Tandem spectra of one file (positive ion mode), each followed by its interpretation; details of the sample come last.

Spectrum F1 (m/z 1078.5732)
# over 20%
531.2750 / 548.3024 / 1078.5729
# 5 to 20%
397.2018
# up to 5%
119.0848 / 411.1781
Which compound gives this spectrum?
Tentative composition C66H80NO12+. Another ion of the same compound would help confirm this. Much of the strong signal is not assigned to this ion. RT = 127 s

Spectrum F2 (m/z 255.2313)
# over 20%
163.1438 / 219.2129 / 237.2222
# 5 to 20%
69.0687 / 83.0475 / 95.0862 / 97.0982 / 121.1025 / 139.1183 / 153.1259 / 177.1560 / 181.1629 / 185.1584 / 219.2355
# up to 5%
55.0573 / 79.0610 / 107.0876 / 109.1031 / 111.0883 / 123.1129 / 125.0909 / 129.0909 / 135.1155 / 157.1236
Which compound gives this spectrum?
Likely formula C16H30O2 ([M+H]+, ion C16H31O2+). RT = 127 s

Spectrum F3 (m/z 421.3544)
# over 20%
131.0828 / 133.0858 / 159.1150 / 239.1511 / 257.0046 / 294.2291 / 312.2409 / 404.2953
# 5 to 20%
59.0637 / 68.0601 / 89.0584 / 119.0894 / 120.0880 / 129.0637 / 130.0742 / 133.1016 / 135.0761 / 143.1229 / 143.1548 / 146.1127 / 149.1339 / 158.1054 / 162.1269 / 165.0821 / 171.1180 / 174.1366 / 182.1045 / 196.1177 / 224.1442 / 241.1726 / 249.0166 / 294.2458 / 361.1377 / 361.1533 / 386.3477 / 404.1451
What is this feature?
By mass alone: 162.1269 C11H16N+, 143.1548 C8H19N2+, 133.1016 C10H13+. RT = 128 s

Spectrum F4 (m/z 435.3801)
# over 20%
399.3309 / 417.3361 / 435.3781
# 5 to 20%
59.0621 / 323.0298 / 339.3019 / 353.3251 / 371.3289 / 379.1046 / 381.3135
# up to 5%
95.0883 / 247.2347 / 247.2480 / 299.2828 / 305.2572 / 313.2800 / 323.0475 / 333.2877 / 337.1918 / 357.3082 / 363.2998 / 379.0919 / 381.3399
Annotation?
Tentative composition C23H51N2O5+. Another ion of the same compound would help confirm this. RT = 128 s

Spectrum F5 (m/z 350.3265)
# over 20%
151.0965 [C6H15O4+ (C13H29N lost)] / 333.3008 [C19H41O4+ (NH3 lost)] / 350.3282 [C19H44NO4+ precursor]
# 5 to 20%
89.0599 / 133.0854
Identity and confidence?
[M+NH4]+ of C19H40O4; a weak lead is 2-[2-(2-tridecoxyethoxy)ethoxy]ethanol, CCCCCCCCCCCCCOCCOCCOCCO or something close to it. Likely class: Organooxygen compounds. (p = 0.51). RT = 133 s.
Possible structures for C19H40O4 [M+NH4]+ (probability): 2-[2-(2-tridecoxyethoxy)ethoxy]ethanol, CCCCCCCCCCCCCOCCOCCOCCO 0.51; not listed 0.49

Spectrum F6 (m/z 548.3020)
# over 20%
119.0856 [C9H11+] / 531.2745 [C33H39O6+ (NH3 lost)] / 548.3018 [C33H42NO6+ precursor]
# 5 to 20%
133.0648 [C9H9O+] / 263.1280 [C15H19O4+] / 307.1174 [C16H19O6+] / 397.2022 [C24H29O5+ (C9H13NO lost)] / 411.1809 [C24H27O6+ (C9H15N lost)]
# up to 5%
235.1476
Best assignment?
Likely formula C33H38O6 ([M+NH4]+, ion C33H42NO6+). (p = 0.90). RT = 133 s

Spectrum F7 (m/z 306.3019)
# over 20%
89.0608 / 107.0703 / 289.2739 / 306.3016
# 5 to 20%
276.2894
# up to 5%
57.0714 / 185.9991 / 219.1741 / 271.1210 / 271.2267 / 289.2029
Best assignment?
Neutral losses: NH3 to 289.2739. By mass alone: 107.0703 C4H11O3+. RT = 139 s

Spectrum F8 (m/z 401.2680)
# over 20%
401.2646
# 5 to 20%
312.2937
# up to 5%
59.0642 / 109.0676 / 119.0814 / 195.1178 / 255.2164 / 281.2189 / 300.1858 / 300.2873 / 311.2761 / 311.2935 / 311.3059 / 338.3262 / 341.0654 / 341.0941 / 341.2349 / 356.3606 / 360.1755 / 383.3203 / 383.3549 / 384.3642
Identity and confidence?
Tentative composition C23H38NaO4+. Another ion of the same compound would help confirm this. RT = 140 s

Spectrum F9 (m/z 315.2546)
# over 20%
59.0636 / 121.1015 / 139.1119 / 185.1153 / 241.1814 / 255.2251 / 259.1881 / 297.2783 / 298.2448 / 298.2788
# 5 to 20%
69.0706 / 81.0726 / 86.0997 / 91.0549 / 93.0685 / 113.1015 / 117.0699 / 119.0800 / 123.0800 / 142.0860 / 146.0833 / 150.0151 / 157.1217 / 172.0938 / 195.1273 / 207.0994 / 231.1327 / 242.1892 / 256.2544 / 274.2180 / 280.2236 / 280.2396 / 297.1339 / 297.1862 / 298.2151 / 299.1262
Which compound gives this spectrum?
The ion is C18H35O4+. RT = 141 s

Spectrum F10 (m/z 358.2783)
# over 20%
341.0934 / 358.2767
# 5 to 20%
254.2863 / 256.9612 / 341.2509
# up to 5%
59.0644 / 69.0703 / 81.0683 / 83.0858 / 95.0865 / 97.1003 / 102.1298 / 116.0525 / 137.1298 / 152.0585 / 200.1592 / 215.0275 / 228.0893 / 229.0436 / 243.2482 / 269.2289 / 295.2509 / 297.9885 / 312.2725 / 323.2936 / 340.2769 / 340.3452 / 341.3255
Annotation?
Tentative composition C20H40NO2S+. RT = 141 s

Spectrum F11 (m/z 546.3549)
# over 20%
487.2800 [C23H45NaO7P+ (C3H9N lost)] / 546.3499 [C26H54NNaO7P+ precursor]
# 5 to 20%
529.3637
# up to 5%
104.1081 / 146.9933 / 341.3050 [C21H41O3+] / 427.2138 / 529.3875 / 544.6326 / 544.6555
Annotation?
Probably LPC 18:0, C26H54NO7P, as [M+Na]+. (p = 0.70). RT = 142 s

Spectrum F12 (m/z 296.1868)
# over 20%
149.0228 [C8H5O3+ (C8H21NO lost)] / 205.0850 / 279.1597 [C16H23O4+ (NH3 lost)]
# up to 5%
121.0273
Identity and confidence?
[M+NH4]+ of C16H22O4; a weak lead is Dibutyl phthalate, CCCCOC(=O)c1ccccc1C(=O)OCCCC or something close to it. A better scan would help confirm this. (p = 0.68). RT = 143 s.
Possible structures for C16H22O4 [M+NH4]+ (probability): Dibutyl phthalate, CCCCOC(=O)c1ccccc1C(=O)OCCCC 0.68; not listed 0.32

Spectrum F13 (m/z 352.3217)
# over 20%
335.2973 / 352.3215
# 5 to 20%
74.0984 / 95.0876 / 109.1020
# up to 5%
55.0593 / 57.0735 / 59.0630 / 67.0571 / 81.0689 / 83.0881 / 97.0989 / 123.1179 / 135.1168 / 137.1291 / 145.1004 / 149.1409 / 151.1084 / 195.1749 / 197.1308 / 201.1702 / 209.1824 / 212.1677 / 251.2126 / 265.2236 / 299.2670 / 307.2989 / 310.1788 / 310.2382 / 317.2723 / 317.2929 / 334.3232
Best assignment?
By mass alone: 109.1020 C8H13+, 81.0689 C6H9+. RT = 143 s

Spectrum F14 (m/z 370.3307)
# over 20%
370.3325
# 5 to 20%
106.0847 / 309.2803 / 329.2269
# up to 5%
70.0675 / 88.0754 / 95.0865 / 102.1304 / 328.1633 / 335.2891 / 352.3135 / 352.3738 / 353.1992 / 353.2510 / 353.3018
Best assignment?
Tentative composition C22H44NO3+. RT = 143 s

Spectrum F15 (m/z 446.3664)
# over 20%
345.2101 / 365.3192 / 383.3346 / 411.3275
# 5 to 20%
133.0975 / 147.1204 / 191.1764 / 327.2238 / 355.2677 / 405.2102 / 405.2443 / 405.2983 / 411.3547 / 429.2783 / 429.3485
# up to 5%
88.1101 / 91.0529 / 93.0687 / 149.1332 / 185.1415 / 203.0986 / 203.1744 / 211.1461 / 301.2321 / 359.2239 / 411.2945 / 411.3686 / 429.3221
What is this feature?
Tentative composition C28H48NO3+. A better scan would help confirm this. RT = 144 s

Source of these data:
Sample: method: positive mode QTOF lipidomics; run type: pooled QC
Project: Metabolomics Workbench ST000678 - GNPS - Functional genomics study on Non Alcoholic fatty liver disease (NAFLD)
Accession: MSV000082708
